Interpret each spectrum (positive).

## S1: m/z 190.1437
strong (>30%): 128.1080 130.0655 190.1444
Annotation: Ion formula probably C9H20NO3+. Observed at 0.4 min.

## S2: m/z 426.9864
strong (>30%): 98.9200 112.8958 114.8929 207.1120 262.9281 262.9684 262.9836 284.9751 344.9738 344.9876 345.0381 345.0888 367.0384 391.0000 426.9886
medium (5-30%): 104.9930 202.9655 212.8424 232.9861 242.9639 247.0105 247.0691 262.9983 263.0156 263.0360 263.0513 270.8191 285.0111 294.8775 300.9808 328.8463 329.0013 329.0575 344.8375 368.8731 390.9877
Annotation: Likely inorganic or metal-containing ion. Observed at 0.4 min.

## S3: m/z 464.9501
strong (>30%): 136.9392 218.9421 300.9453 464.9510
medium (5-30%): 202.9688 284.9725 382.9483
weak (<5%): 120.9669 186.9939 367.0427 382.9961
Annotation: Likely inorganic or metal-containing ion. Observed at 0.4 min.

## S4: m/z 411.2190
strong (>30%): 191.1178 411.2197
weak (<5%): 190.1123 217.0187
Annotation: Tentatively Risperidone, Cc1nc2n(c(=O)c1CCN1CCC(c3noc4cc(F)ccc34)CC1)CCCC2 (C23H27FN4O2, [M+H]+). Observed at 0.5 min.
Ranked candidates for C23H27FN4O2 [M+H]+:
  Risperidone, Cc1nc2n(c(=O)c1CCN1CCC(c3noc4cc(F)ccc34)CC1)CCCC2, p=0.62
  Cc1nc2n(c(=O)c1CCN1CCC(c3noc4ccc(F)cc34)CC1)CCCC2, p=0.08
  none of these, p=0.30

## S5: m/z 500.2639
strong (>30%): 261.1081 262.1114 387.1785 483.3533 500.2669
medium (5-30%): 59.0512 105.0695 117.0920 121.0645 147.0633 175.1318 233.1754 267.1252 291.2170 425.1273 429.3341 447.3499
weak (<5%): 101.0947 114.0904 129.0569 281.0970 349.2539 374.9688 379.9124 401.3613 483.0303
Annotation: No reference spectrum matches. No formula scored well. Fragments with one fitting formula: 117.0920 C6H13O2+, 105.0695 C8H9+. Observed at 0.5 min.

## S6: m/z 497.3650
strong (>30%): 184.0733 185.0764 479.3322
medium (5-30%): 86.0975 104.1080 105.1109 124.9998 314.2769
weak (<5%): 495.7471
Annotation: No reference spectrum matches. No formula scored well. Fragments with one fitting formula: 104.1080 C5H14NO+, 86.0975 C5H12N+. Often a marker: 104.1080 (choline); isomers are possible. Observed at 1.7 min.

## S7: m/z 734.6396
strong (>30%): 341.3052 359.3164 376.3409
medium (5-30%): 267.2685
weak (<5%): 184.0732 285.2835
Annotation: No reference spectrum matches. Candidate ion formulas, none certain: C42H89NO6P+ 0.20. Observed at 3.9 min.

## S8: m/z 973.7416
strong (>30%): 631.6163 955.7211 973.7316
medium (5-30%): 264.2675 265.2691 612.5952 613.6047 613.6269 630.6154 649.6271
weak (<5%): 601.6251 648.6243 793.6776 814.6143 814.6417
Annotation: Ion formula probably C54H102NO13+. What was isolated is the M+1 isotope of that ion. Observed at 7.7 min.

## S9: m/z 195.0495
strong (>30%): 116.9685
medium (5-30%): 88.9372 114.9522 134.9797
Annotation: Likely inorganic or metal-containing ion. Observed at 7.7 min.

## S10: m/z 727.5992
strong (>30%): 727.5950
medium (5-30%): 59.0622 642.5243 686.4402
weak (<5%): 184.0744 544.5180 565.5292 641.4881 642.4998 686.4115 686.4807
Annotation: Ion formula probably C45H79N2O5+. This ion alone may not settle the call. Observed at 7.8 min.

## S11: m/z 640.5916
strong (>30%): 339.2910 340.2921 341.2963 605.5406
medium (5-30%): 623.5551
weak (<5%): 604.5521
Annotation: Ion formula C39H78NO5+; adduct and structure open. Observed at 8.1 min.

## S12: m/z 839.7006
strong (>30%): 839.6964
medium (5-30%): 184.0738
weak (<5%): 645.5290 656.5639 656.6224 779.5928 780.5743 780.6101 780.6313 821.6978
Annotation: Likely formula C49H95N2O6P ([M+H]+, ion C49H96N2O6P+). Observed at 8.1 min.

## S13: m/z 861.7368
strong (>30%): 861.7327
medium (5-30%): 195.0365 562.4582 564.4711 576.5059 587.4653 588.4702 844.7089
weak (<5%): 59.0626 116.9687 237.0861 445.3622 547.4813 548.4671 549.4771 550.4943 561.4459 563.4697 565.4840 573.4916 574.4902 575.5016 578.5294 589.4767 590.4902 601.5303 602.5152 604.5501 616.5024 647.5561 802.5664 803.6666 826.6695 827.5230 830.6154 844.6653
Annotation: Ion formula probably C53H98NO7+. What was isolated is the M+1 isotope of that ion. Observed at 9.2 min.

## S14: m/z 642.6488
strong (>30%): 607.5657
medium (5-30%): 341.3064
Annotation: Likely inorganic or metal-containing ion. Observed at 9.3 min.

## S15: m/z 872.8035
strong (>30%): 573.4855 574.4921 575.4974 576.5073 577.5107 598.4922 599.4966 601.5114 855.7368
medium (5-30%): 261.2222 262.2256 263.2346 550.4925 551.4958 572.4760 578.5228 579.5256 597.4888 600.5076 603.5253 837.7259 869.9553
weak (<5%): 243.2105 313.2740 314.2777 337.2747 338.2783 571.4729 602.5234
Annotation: Ion formula probably C56H106NO5+. This ion alone may not settle the call. Observed at 10.1 min.

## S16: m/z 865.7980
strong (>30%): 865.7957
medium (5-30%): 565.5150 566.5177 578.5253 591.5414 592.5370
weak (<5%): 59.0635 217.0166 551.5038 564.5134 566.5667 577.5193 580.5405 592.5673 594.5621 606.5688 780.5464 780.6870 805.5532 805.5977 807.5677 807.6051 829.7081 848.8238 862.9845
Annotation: Ion formula C53H105N2O6+; adduct and structure open. This ion alone may not settle the call. Observed at 11.5 min.

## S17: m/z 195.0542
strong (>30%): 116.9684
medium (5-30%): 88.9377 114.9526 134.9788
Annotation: Likely inorganic or metal-containing ion. Observed at 15.9 min.

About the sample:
Organism: Homo sapiens
Run details: clinical group: bipolar disorder (type I); material: fasted plasma; method: positive mode QTOF
Dataset: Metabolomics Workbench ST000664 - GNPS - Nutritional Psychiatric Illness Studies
